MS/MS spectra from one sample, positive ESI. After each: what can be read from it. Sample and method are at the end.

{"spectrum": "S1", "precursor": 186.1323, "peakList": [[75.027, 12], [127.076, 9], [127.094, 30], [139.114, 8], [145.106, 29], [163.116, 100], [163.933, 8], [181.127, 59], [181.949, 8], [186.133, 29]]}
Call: Unknown. Retention 304 s.

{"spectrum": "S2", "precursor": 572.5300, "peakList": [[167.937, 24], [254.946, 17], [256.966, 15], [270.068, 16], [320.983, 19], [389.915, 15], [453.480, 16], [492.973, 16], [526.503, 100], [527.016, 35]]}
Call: Reads as inorganic or metal-containing ion. Estimated probability 0.65. Retention 309 s.

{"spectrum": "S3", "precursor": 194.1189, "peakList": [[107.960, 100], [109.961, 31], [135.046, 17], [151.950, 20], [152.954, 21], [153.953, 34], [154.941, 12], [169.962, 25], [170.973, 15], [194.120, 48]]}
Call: Reads as inorganic or metal-containing ion. A better scan would help confirm this. Estimated probability 0.78. Retention 310 s.

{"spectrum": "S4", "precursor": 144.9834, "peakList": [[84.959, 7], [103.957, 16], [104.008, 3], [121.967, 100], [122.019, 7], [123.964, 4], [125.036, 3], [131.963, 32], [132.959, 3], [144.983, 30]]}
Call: Probably not a sample metabolite as such: chromium adduct ion, CrC2H7NO3+. Estimated probability 0.86. Retention 310 s.

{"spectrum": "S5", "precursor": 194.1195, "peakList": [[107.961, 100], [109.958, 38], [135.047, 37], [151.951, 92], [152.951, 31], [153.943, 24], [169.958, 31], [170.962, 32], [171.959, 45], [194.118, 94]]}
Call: Reads as inorganic or metal-containing ion. Estimated probability 0.80. Retention 311 s.

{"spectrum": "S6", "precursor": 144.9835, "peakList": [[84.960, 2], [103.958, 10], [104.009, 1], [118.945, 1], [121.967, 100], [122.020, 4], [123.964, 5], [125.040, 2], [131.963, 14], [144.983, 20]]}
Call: Probably not a sample metabolite as such: chromium adduct ion, CrC2H7NO3+. Estimated probability 0.86. Retention 311 s.

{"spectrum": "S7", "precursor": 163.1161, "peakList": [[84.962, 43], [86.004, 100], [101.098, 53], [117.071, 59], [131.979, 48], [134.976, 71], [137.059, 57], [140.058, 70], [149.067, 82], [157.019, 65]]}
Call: Unassigned. Retention 311 s.

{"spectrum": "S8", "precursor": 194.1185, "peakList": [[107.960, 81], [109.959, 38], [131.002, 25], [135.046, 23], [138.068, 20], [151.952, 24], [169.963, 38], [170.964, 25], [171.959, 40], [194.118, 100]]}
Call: Tentative composition C11H16NO2+. A better scan would help confirm this. Some main peaks are unassigned, so the spectrum may be mixed. Retention 312 s.

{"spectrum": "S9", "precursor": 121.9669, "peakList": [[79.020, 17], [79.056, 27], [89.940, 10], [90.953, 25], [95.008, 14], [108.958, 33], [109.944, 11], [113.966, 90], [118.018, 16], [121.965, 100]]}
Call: Reads as inorganic or metal-containing ion. A better scan would help confirm this. Estimated probability 0.77. Retention 315 s.

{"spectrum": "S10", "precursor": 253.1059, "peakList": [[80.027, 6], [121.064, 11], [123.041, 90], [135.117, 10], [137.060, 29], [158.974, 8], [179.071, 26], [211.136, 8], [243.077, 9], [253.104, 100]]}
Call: Precursor loses C5H8O4 to 121.064. Retention 323 s.

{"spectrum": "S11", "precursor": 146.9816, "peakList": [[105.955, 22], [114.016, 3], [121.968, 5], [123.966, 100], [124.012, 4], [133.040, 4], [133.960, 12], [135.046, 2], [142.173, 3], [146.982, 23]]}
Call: Reads as inorganic or metal-containing ion. Estimated probability 0.80. Retention 325 s.

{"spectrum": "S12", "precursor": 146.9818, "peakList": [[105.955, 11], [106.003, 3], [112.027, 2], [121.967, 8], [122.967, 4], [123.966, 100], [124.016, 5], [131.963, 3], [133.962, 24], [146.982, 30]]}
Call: Reads as inorganic or metal-containing ion. Estimated probability 0.80. Retention 326 s.

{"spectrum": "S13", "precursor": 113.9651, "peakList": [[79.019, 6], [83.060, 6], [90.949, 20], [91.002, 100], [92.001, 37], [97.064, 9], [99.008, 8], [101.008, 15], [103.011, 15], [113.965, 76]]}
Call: Not annotated. Retention 326 s.

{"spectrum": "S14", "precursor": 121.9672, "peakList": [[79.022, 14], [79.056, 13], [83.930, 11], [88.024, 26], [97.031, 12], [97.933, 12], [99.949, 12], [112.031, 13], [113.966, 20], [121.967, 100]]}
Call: Reads as inorganic or metal-containing ion. A better scan would help confirm this. Estimated probability 0.78. Retention 327 s.

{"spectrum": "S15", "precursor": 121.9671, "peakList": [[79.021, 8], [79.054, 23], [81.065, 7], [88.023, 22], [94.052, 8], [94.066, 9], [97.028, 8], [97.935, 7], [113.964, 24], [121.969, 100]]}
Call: Reads as inorganic or metal-containing ion. A better scan would help confirm this. Estimated probability 0.78. Retention 329 s.

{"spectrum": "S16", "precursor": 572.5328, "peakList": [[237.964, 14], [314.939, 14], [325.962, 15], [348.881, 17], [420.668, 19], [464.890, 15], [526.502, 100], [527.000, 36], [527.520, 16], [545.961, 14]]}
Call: Reads as inorganic or metal-containing ion. Estimated probability 0.65. Retention 330 s.

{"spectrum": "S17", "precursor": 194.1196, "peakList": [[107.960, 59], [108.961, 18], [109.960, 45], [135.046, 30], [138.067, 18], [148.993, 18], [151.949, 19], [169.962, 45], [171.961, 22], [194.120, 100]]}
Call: Reads as inorganic or metal-containing ion. A better scan would help confirm this. Estimated probability 0.76. Retention 332 s.

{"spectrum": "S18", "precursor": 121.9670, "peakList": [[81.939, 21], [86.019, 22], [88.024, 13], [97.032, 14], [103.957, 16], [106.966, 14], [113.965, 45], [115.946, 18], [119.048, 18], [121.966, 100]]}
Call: Reads as inorganic or metal-containing ion. Estimated probability 0.65. Retention 332 s.

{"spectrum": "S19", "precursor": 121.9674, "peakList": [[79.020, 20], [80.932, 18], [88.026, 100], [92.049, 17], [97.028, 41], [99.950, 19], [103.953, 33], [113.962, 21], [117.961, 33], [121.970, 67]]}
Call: Reads as inorganic or metal-containing ion. A better scan would help confirm this. Estimated probability 0.78. Retention 332 s.

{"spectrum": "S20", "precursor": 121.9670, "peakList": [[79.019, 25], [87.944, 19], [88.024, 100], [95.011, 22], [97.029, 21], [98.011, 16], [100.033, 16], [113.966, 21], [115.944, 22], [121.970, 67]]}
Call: Reads as inorganic or metal-containing ion. A better scan would help confirm this. Estimated probability 0.78. Retention 334 s.

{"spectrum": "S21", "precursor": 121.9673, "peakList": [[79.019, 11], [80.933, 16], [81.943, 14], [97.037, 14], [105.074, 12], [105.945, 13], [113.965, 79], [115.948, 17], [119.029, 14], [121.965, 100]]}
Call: Reads as inorganic or metal-containing ion. Estimated probability 0.65. Retention 336 s.

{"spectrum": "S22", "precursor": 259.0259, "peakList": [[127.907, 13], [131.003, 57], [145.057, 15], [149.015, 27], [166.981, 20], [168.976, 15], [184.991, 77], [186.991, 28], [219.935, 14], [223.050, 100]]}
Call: Precursor loses HCl to 223.050. Retention 336 s.

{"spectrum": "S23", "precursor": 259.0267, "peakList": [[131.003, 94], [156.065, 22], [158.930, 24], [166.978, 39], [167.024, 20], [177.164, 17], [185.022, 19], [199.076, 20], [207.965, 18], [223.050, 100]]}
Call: Tentative composition C13H8ClN2O2+. Some main peaks are unassigned, so the spectrum may be mixed. Retention 337 s.

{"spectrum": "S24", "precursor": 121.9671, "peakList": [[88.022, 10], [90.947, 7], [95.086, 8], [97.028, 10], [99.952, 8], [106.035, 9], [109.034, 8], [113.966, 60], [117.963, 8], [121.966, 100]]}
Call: Reads as inorganic or metal-containing ion. A better scan would help confirm this. Estimated probability 0.78. Retention 338 s.

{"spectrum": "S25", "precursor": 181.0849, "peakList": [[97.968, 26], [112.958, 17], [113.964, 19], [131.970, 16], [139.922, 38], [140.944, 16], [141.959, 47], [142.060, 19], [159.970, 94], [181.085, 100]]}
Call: Tentative composition C10H13O3+. A better scan would help confirm this. Some main peaks are unassigned, so the spectrum may be mixed. Retention 338 s.

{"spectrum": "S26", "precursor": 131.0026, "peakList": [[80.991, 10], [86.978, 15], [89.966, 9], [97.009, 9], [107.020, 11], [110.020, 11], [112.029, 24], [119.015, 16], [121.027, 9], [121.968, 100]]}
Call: Reads as inorganic or metal-containing ion. A better scan would help confirm this. Estimated probability 0.78. Retention 339 s.

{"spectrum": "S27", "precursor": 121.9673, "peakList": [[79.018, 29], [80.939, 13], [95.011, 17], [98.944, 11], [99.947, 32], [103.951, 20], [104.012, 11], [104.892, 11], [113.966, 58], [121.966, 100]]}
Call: Reads as inorganic or metal-containing ion. Estimated probability 0.65. Retention 342 s.

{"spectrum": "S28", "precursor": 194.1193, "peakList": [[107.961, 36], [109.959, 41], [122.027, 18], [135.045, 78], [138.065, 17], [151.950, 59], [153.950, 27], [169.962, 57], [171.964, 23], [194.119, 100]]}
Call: Reads as inorganic or metal-containing ion. A better scan would help confirm this. Estimated probability 0.78. Retention 342 s.

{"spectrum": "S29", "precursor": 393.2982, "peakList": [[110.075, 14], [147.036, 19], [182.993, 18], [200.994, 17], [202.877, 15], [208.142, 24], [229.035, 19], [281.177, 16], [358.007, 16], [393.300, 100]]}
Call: Tentative composition C22H42NaO4+. This ion alone may not settle the call. Some main peaks are unassigned, so the spectrum may be mixed. Retention 343 s.

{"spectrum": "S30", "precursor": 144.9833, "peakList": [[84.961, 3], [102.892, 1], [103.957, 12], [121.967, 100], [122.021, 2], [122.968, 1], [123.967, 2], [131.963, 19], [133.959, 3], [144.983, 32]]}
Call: Probably not a sample metabolite as such: chromium adduct ion, CrC2H7NO3+. A better scan would help confirm this. Estimated probability 0.84. Retention 345 s.

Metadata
Instrument: maXis 4G
Run type: blank
Study: Nobel twin study blood plasma
MassIVE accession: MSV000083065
